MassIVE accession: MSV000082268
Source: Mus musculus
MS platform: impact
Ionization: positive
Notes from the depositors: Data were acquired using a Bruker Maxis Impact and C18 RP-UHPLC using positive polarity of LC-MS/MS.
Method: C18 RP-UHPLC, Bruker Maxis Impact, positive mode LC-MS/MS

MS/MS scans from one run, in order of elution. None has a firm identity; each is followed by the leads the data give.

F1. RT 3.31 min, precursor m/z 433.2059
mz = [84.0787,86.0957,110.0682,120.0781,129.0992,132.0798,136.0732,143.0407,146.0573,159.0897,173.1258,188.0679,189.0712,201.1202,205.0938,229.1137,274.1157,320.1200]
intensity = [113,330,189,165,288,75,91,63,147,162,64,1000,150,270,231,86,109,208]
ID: [M+H]+ of C21H28N4O6; a weak lead is CCC(C)C(N)C(=O)NC(CC(=O)O)C(=O)NC(Cc1c[nH]c2ccccc12)C(=O)O or something close to it.
Assigned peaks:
86.0957 = C5H12N+
132.0798 = C9H10N+
146.0573 = C7H6N4+•
159.0897 = C10H11N2+
173.1258 = C8H17N2O2+
188.0679 = C11H10NO2+
201.1202 = C9H17N2O3+
205.0938 = C11H13N2O2+
274.1157 = C14H16N3O3+ (loss of C7H13NO3)
320.1200 = C15H18N3O5+ (loss of C6H11NO)

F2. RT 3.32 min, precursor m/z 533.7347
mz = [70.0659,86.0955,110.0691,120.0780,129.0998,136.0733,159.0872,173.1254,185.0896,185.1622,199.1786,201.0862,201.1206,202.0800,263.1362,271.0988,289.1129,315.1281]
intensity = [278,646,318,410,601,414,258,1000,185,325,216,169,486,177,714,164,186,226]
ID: By mass alone: 86.0955 C5H12N+.

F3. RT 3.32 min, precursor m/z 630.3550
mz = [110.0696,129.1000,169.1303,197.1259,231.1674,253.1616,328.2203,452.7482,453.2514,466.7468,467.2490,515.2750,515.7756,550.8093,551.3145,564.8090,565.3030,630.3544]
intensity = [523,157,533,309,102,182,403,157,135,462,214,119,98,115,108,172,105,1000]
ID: By mass alone: 110.0696 C5H8N3+.

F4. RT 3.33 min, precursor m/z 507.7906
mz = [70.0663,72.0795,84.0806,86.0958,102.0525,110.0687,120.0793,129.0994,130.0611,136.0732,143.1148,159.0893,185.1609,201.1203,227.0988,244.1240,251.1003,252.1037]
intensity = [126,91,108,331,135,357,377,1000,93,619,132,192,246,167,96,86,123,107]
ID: By mass alone: 159.0893 C10H11N2+, 86.0958 C5H12N+, 84.0806 C5H10N+, 72.0795 C4H10N+.

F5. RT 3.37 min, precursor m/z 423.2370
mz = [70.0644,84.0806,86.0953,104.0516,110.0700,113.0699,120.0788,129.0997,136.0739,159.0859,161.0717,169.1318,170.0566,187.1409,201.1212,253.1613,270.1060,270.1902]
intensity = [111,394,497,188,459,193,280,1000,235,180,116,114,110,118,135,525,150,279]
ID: By mass alone: 113.0699 C5H9N2O+, 86.0953 C5H12N+, 84.0806 C5H10N+, 70.0644 C4H8N+.

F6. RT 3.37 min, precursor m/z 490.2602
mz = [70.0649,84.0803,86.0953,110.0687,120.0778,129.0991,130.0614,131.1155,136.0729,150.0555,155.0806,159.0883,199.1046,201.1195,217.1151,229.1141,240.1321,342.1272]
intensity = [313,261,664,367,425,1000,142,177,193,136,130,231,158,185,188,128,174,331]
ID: By mass alone: 86.0953 C5H12N+, 84.0803 C5H10N+, 70.0649 C4H8N+.

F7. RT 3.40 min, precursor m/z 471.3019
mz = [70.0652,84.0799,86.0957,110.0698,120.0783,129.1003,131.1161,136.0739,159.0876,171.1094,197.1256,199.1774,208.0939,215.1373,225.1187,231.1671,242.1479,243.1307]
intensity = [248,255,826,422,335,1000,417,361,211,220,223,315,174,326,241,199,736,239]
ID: By mass alone: 110.0698 C5H8N3+, 86.0957 C5H12N+, 84.0799 C5H10N+, 70.0652 C4H8N+.

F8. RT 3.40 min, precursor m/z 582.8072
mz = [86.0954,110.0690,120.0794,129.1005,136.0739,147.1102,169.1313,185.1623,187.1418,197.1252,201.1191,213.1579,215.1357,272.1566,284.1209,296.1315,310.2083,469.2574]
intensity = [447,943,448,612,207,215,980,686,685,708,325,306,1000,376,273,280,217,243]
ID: By mass alone: 147.1102 C6H15N2O2+, 86.0954 C5H12N+.

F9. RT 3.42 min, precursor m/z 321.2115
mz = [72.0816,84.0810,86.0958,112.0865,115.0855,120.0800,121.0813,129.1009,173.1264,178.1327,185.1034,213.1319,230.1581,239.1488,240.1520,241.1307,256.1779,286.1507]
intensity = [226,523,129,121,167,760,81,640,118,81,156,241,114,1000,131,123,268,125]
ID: By mass alone: 115.0855 C5H11N2O+, 86.0958 C5H12N+.

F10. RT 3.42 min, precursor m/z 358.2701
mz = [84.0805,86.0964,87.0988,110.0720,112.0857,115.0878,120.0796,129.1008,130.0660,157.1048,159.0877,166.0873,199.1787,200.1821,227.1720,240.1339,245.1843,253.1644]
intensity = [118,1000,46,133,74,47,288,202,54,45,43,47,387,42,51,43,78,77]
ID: [M+H]+ of C18H35N3O4; a weak lead is Leu-Leu-Ile, CCC(C)C(NC(=O)C(CC(C)C)NC(=O)C(N)CC(C)C)C(=O)O or something close to it.
Assigned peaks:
84.0805 = C5H10N+
86.0964 = C5H12N+
112.0857 = C5H10N3+
199.1787 = C11H23N2O+ (loss of C7H13NO3)
227.1720 = C12H23N2O2+ (loss of C6H13NO2)
245.1843 = C12H25N2O3+ (loss of C6H11NO)
Structure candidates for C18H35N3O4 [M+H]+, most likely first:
Leu-leu-leu, CC(C)CC(N)C(=O)NC(CC(C)C)C(=O)NC(CC(C)C)C(=O)O, p=13%
Leu-Leu-Ile, CCC(C)C(NC(=O)C(CC(C)C)NC(=O)C(N)CC(C)C)C(=O)O, p=4%
Ile-Ile-Ile, CCC(C)C(N)C(=O)NC(C(=O)NC(C(=O)O)C(C)CC)C(C)CC, p=3%
something else, p=80%

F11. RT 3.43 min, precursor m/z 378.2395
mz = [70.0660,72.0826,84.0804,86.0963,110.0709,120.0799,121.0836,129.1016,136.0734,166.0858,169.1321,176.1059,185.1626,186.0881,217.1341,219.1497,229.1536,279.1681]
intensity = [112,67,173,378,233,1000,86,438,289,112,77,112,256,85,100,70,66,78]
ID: [M+H]+ of C20H31N3O4; a weak lead is Ile-Phe-Val, CCC(C)C(N)C(=O)NC(Cc1ccccc1)C(=O)NC(C(=O)O)C(C)C or something close to it.
Assigned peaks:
84.0804 = C5H10N+
86.0963 = C5H12N+
110.0709 = C5H8N3+
136.0734 = C8H10NO+
169.1321 = C9H17N2O+
176.1059 = C11H14NO+
185.1626 = C10H21N2O+ (loss of C10H11NO3)
186.0881 = C12H12NO+ (loss of C8H20N2O3)
229.1536 = C11H21N2O3+ (loss of C9H11NO)
279.1681 = C15H23N2O3+ (loss of C5H9NO)

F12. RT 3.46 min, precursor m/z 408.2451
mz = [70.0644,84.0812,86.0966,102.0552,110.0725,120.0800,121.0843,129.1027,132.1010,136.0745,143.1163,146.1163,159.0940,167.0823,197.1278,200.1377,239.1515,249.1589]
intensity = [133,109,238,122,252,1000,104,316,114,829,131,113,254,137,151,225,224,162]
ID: C21H34N3O5+; most likely C21H33N3O5 as [M+H]+. No structure assigned. This scan alone may not settle the call.
Assigned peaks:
70.0644 = C4H8N+
86.0966 = C5H12N+
132.1010 = C6H14NO2+
136.0745 = C8H10NO+
143.1163 = C7H15N2O+
146.1163 = C7H16NO2+
200.1377 = C9H18N3O2+

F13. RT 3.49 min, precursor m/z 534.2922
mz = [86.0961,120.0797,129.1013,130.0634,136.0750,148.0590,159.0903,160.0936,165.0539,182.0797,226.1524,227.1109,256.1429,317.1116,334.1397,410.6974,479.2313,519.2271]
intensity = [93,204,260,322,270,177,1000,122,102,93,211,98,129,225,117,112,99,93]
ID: By mass alone: 136.0750 C8H10NO+, 130.0634 C9H8N+, 86.0961 C5H12N+.

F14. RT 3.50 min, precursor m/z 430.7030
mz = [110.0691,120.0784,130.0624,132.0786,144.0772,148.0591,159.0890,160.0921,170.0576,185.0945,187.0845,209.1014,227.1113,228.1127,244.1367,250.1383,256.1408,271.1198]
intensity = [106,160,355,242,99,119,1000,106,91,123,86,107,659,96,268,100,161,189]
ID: By mass alone: 132.0786 C9H10N+.

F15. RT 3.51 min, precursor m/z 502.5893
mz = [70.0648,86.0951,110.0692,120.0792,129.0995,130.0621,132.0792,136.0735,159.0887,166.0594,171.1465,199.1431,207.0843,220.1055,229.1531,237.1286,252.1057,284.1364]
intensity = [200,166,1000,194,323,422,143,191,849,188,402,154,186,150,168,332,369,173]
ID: By mass alone: 132.0792 C9H10N+, 86.0951 C5H12N+, 70.0648 C4H8N+.
